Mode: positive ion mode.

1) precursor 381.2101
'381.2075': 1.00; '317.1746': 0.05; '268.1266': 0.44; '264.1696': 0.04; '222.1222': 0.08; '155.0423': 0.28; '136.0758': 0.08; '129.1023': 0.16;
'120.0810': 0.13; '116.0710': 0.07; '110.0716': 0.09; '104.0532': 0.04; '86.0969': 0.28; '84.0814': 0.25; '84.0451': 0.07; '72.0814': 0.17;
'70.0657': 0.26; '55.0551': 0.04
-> Small ions: 136.0758 C8H10NO+, 129.1023 C6H13N2O+, 120.0810 C8H10N+, 116.0710 C5H10NO2+, 110.0716 C5H8N3+, 86.0969 C5H12N+, 84.0814 C5H10N+, 84.0451 C4H6NO+, 72.0814 C4H10N+, 70.0657 C4H8N+. Often a marker: 136.0758 (tyrosine immonium), 120.0810 (phenylalanine immonium), 110.0716 (histidine immonium); isomers are possible. tR 147 s.

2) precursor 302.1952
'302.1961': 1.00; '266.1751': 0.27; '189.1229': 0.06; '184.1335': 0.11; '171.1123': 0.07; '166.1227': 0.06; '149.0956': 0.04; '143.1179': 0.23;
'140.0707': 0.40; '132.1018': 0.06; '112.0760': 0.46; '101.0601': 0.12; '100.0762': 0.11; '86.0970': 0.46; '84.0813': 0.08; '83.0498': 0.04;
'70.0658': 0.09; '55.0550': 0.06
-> Likely formula C15H27NO5 ([M+H]+, ion C15H28NO5+). A better scan would help confirm this. tR 148 s.
Assigned peaks: 55.0550 C4H7+; 70.0658 C4H8N+; 83.0498 C5H7O+; 84.0813 C5H10N+; 86.0970 C5H12N+; 100.0762 C5H10NO+; 101.0601 C5H9O2+; 112.0760 C6H10NO+; 132.1018 C6H14NO2+; 140.0707 C7H10NO2+; 149.0956 C10H13O+; 166.1227 C10H16NO+; 184.1335 C10H18NO2+; 266.1751 C15H24NO3+ loss of 2 H2O; 302.1961 C15H28NO5+ (precursor)

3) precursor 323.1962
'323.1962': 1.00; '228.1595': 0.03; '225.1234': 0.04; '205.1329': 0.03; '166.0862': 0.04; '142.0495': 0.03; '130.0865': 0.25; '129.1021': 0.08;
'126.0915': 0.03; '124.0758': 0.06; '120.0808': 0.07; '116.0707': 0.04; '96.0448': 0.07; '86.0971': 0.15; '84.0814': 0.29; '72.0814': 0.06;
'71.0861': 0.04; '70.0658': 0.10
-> Tentative composition C17H27N2O4+. Another ion of the same compound would help confirm this. tR 148 s.
Assigned peaks: 70.0658 C4H8N+; 71.0861 C5H11+; 72.0814 C4H10N+; 84.0814 C5H10N+; 86.0971 C5H12N+; 96.0448 C5H6NO+; 116.0707 C5H10NO2+; 120.0808 C8H10N+; 124.0758 C7H10NO+; 126.0915 C7H12NO+; 129.1021 C6H13N2O+; 130.0865 C6H12NO2+; 142.0495 C6H8NO3+; 166.0862 C9H12NO2+; 205.1329 C12H17N2O+; 225.1234 C11H17N2O3+ loss of C6H10O; 228.1595 C12H22NO3+ loss of C5H5NO; 323.1962 C17H27N2O4+ (precursor)

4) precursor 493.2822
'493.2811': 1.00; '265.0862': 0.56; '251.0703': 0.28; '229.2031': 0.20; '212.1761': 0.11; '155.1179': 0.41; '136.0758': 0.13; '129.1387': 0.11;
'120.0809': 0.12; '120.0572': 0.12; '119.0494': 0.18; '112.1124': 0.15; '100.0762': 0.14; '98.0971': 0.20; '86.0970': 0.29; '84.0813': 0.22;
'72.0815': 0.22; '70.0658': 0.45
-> Tentative composition C28H37N4O4+. tR 149 s.
Assigned peaks: 70.0658 C4H8N+; 72.0815 C4H10N+; 84.0813 C5H10N+; 86.0970 C5H12N+; 98.0971 C6H12N+; 100.0762 C5H10NO+; 112.1124 C7H14N+; 119.0494 C8H7O+; 120.0572 C8H8O+•; 120.0809 C8H10N+; 129.1387 C7H17N2+; 136.0758 C8H10NO+; 155.1179 C8H15N2O+; 212.1761 C11H22N3O+; 229.2031 C11H25N4O+; 251.0703 C16H11O3+; 265.0862 C17H13O3+; 493.2811 C28H37N4O4+ (precursor)
Candidates for C28H36N4O4 [M+H]+, with the chance of each: O=C1C2c3cc(ccc3OC2c2ccc(O)cc2)C2CC(O)=NCCCN1CCCCNCCCN2: 0.21; none of these: 0.79

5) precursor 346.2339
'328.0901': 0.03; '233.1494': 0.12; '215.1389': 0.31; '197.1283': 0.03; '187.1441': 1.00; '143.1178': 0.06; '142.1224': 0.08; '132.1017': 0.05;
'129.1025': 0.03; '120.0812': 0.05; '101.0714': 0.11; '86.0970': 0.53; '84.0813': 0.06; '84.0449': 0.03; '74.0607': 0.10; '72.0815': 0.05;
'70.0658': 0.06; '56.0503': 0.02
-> Tentatively Thr-Leu-Ile, CCC(C)C(NC(=O)C(CC(C)C)NC(=O)C(N)C(C)O)C(=O)O or a related isomer (C16H31N3O5, [M+H]+). tR 152 s.
Assigned peaks: 70.0658 C4H8N+; 72.0815 C4H10N+; 74.0607 C3H8NO+; 84.0813 C5H10N+; 86.0970 C5H12N+; 101.0714 C4H9N2O+; 120.0812 C8H10N+; 132.1017 C6H14NO2+; 142.1224 C8H16NO+; 143.1178 C7H15N2O+; 187.1441 C9H19N2O2+; 215.1389 C10H19N2O3+; 233.1494 C10H21N2O4+
Candidates for C16H31N3O5 [M+H]+, with the chance of each: Thr-Ile-Ile, CCC(C)C(NC(=O)C(NC(=O)C(N)C(C)O)C(C)CC)C(=O)O: 0.13; Thr-Ile-Leu, CCC(C)C(NC(=O)C(N)C(C)O)C(=O)NC(CC(C)C)C(=O)O: 0.07; Thr-Leu-Ile, CCC(C)C(NC(=O)C(CC(C)C)NC(=O)C(N)C(C)O)C(=O)O: 0.05; none of these: 0.75

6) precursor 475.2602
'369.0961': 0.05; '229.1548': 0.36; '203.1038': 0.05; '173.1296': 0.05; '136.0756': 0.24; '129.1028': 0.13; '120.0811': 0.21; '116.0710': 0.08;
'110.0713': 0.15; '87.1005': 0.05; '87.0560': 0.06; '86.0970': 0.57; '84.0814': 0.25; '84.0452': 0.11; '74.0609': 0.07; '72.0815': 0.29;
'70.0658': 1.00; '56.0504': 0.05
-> Small ions: 129.1028 C6H13N2O+, 120.0811 C8H10N+, 116.0710 C5H10NO2+, 110.0713 C5H8N3+, 87.0560 C3H7N2O+, 86.0970 C5H12N+, 84.0814 C5H10N+, 84.0452 C4H6NO+, 72.0815 C4H10N+, 70.0658 C4H8N+. Often a marker: 120.0811 (phenylalanine immonium), 86.0970 (leucine or isoleucine immonium), 84.0814 (lysine or pipecolate immonium); isomers are possible. tR 153 s.

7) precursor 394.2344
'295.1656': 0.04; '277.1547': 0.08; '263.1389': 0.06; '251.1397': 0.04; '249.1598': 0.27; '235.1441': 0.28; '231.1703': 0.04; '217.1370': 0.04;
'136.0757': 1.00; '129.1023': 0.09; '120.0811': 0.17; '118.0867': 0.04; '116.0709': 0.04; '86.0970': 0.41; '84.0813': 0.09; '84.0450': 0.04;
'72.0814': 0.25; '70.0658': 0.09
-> Likely formula C20H31N3O5 ([M+H]+, ion C20H32N3O5+). tR 153 s.
Assigned peaks: 70.0658 C4H8N+; 72.0814 C4H10N+; 84.0813 C5H10N+; 86.0970 C5H12N+; 116.0709 C5H10NO2+; 120.0811 C8H10N+; 129.1023 C6H13N2O+; 136.0757 C8H10NO+; 235.1441 C13H19N2O2+; 249.1598 C14H21N2O2+; 263.1389 C14H19N2O3+; 277.1547 C15H21N2O3+; 295.1656 C15H23N2O4+ loss of C5H9NO
Candidates for C20H31N3O5 [M+H]+, with the chance of each: Tyr-Val-Leu, CC(C)CC(NC(=O)C(NC(=O)C(N)Cc1ccc(O)cc1)C(C)C)C(=O)O: 0.07; Val-Tyr-Ile, CCC(C)C(NC(=O)C(Cc1ccc(O)cc1)NC(=O)C(N)C(C)C)C(=O)O: 0.03; none of these: 0.90

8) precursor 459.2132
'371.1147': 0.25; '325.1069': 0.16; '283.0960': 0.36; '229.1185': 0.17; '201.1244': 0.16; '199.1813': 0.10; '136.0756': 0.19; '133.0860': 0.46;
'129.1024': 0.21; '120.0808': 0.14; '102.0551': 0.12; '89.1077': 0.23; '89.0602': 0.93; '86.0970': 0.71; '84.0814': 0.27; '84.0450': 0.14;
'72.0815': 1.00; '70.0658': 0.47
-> Small ions: 133.0860 C6H13O3+, 129.1024 C6H13N2O+, 120.0808 C8H10N+, 102.0551 C4H8NO2+, 89.1077 C4H13N2+, 89.0602 C4H9O2+, 86.0970 C5H12N+, 84.0814 C5H10N+, 84.0450 C4H6NO+, 72.0815 C4H10N+, 70.0658 C4H8N+. Often a marker: 133.0860 (polyethylene glycol unit), 89.0602 (polyethylene glycol unit), 86.0970 (leucine or isoleucine immonium); isomers are possible. Formula candidates: C24H31N2O7+ 0.15. tR 154 s.

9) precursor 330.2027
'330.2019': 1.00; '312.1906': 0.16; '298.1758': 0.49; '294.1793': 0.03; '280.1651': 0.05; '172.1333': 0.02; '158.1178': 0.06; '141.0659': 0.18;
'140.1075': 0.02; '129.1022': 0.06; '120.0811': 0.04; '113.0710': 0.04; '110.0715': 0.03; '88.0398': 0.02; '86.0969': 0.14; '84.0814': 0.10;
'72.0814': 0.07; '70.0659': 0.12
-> Small ions: 158.1178 C8H16NO2+, 141.0659 C6H9N2O2+, 140.1075 C8H14NO+, 129.1022 C6H13N2O+, 120.0811 C8H10N+, 113.0710 C5H9N2O+, 110.0715 C5H8N3+, 86.0969 C5H12N+, 84.0814 C5H10N+, 72.0814 C4H10N+, 70.0659 C4H8N+. Often a marker: 86.0969 (leucine or isoleucine immonium), 84.0814 (lysine or pipecolate immonium), 70.0659 (proline immonium); isomers are possible. tR 155 s.

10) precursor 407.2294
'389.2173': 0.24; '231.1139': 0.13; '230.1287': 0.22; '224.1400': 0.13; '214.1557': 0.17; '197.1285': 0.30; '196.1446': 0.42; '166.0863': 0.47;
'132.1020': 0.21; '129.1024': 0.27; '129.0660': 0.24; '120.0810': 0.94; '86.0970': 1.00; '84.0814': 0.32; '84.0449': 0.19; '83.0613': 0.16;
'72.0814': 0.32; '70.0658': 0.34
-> Tentatively Gln-Leu-Phe, CC(C)CC(NC(=O)C(N)CCC(N)=O)C(=O)NC(Cc1ccccc1)C(=O)O or a related isomer (C20H30N4O5, [M+H]+). Class: Polypeptides. tR 155 s.
Assigned peaks: 70.0658 C4H8N+; 72.0814 C4H10N+; 83.0613 C4H7N2+; 84.0449 C4H6NO+; 84.0814 C5H10N+; 86.0970 C5H12N+; 120.0810 C8H10N+; 129.0660 C5H9N2O2+; 129.1024 C6H13N2O+; 132.1020 C6H14NO2+; 166.0863 C9H12NO2+; 196.1446 C10H18N3O+; 197.1285 C10H17N2O2+; 214.1557 C10H20N3O2+; 224.1400 C11H18N3O2+; 230.1287 C13H16N3O+; 231.1139 C13H15N2O2+; 389.2173 C20H29N4O4+ loss of H2O
Candidates for C20H30N4O5 [M+H]+, with the chance of each: Gln-Leu-Phe, CC(C)CC(NC(=O)C(N)CCC(N)=O)C(=O)NC(Cc1ccccc1)C(=O)O: 0.22; Gln-Ile-Phe, CCC(C)C(NC(=O)C(N)CCC(N)=O)C(=O)NC(Cc1ccccc1)C(=O)O: 0.07; none of these: 0.71

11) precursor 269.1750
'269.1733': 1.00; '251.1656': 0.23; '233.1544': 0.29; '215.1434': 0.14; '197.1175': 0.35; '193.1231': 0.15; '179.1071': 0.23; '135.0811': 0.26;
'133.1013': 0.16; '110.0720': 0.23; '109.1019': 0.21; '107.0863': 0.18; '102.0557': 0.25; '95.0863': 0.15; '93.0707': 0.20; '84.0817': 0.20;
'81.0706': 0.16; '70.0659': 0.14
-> Losses from the precursor: H2O to 251.1656, 2 H2O to 233.1544, 3 H2O to 215.1434. Small ions: 135.0811 C9H11O+, 133.1013 C10H13+, 109.1019 C8H13+, 107.0863 C8H11+, 95.0863 C7H11+, 93.0707 C7H9+, 81.0706 C6H9+, 70.0659 C4H8N+. Often a marker: 70.0659 (proline immonium); isomers are possible. tR 155 s.

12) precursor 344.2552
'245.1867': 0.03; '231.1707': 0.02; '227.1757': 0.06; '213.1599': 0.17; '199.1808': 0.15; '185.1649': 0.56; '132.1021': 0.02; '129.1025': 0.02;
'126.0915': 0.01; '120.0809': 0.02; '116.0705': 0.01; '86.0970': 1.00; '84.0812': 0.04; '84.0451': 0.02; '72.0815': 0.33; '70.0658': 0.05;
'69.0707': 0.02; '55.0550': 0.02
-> Tentatively Val-Leu-Ile, CCC(C)C(NC(=O)C(CC(C)C)NC(=O)C(N)C(C)C)C(=O)O or a related isomer (C17H33N3O4, [M+H]+). Class: Polypeptides. tR 156 s.
Assigned peaks: 70.0658 C4H8N+; 72.0815 C4H10N+; 84.0812 C5H10N+; 86.0970 C5H12N+; 185.1649 C10H21N2O+; 199.1808 C11H23N2O+; 213.1599 C11H21N2O2+; 227.1757 C12H23N2O2+

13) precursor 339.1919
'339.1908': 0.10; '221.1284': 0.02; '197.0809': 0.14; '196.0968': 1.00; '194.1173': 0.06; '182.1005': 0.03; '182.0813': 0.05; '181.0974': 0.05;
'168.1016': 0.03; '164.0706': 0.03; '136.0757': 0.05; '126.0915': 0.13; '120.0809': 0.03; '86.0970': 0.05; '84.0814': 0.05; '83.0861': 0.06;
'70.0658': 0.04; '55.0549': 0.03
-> Tentative composition C17H27N2O5+. A better scan would help confirm this. tR 156 s.
Assigned peaks: 70.0658 C4H8N+; 83.0861 C6H11+; 84.0814 C5H10N+; 86.0970 C5H12N+; 126.0915 C7H12NO+; 136.0757 C8H10NO+; 181.0974 C9H13N2O2+; 182.0813 C9H12NO3+; 194.1173 C11H16NO2+; 196.0968 C10H14NO3+; 197.0809 C10H13O4+; 339.1908 C17H27N2O5+ (precursor)

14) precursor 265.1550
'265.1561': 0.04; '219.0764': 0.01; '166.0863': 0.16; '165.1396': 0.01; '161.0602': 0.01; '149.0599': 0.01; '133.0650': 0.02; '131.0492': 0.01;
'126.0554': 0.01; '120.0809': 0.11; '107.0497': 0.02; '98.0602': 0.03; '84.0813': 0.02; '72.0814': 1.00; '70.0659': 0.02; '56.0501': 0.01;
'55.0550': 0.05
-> Likely Valylphenylalanine, CC(C)C(N)C(=O)NC(Cc1ccccc1)C(=O)O or a close isomer (C14H20N2O3, [M+H]+). tR 157 s.
Assigned peaks: 55.0550 C4H7+; 72.0814 C4H10N+; 120.0809 C8H10N+; 166.0863 C9H12NO2+ loss of C5H9NO; 265.1561 C14H21N2O3+ (precursor)
Candidates for C14H20N2O3 [M+H]+, with the chance of each: Valylphenylalanine, CC(C)C(N)C(=O)NC(Cc1ccccc1)C(=O)O: 0.38; none of these: 0.62

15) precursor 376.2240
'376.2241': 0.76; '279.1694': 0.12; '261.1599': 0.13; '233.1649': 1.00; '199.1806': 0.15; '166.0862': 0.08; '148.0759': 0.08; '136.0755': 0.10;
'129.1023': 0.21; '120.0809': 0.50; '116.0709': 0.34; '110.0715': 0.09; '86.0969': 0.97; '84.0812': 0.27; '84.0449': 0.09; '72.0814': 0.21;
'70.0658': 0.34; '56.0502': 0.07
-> Likely formula C20H29N3O4 ([M+H]+, ion C20H30N3O4+). tR 157 s.
Assigned peaks: 56.0502 C3H6N+; 70.0658 C4H8N+; 72.0814 C4H10N+; 84.0449 C4H6NO+; 84.0812 C5H10N+; 86.0969 C5H12N+; 110.0715 C5H8N3+; 116.0709 C5H10NO2+; 120.0809 C8H10N+; 129.1023 C6H13N2O+; 136.0755 C8H10NO+; 148.0759 C9H10NO+; 166.0862 C9H12NO2+; 199.1806 C11H23N2O+; 233.1649 C14H21N2O+; 261.1599 C15H21N2O2+; 376.2241 C20H30N3O4+ (precursor)
Candidates for C20H29N3O4 [M+H]+, with the chance of each: Phe-Ile-Pro, CCC(C)C(NC(=O)C(N)Cc1ccccc1)C(=O)N1CCCC1C(=O)O: 0.05; Leu-Phe-Pro, CC(C)CC(N)C(=O)NC(Cc1ccccc1)C(=O)N1CCCC1C(=O)O: 0.04; Phe-Leu-Pro, CC(C)CC(NC(=O)C(N)Cc1ccccc1)C(=O)N1CCCC1C(=O)O: 0.04; Ile-Phe-Pro, CCC(C)C(N)C(=O)NC(Cc1ccccc1)C(=O)N1CCCC1C(=O)O: 0.04; none of these: 0.83

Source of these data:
Organism: Homo sapiens
MS platform: Q Exactive
Time: visit T1
Clinical group: rheumatoid arthritis
Extract: methanol-water (1:1)
Treatment: anti-inflammatory diet
Material: feces
Method: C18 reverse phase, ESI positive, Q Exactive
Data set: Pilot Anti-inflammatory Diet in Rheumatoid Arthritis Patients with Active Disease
